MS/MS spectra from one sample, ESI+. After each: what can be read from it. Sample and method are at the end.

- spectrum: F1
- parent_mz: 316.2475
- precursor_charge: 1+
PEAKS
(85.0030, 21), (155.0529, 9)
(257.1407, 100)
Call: Composition C17H34NO4+; not identified further. A better scan would help confirm this. Some main peaks are unassigned, so the spectrum may be mixed. It comes off at 3.5 min.

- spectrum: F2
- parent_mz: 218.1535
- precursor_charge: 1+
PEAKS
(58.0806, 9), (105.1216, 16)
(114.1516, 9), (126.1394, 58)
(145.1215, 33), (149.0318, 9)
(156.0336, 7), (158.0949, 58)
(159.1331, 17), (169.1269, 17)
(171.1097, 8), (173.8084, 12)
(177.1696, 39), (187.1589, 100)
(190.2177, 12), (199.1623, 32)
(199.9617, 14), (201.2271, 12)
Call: Tentative composition C14H20NO+. Some main peaks are unassigned, so the spectrum may be mixed. It comes off at 3.5 min.

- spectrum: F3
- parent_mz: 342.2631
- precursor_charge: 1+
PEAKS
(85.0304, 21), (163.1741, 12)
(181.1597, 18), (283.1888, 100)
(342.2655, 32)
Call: Tentative composition C19H36NO4+. A better scan would help confirm this. Confidence 0.83. It comes off at 3.7 min.
Peaks: 342.2655 C19H36NO4+ (precursor); 283.1888 C16H27O4+ (loss of C3H9N)

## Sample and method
Source: Homo sapiens
Mass spectrometer: LTQ Velos ETD
Study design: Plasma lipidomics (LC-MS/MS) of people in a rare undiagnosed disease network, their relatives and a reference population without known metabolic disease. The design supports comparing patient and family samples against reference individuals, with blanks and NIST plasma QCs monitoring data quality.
Material: blood plasma
Method: LC-MS/MS lipidomics positive mode
Clinical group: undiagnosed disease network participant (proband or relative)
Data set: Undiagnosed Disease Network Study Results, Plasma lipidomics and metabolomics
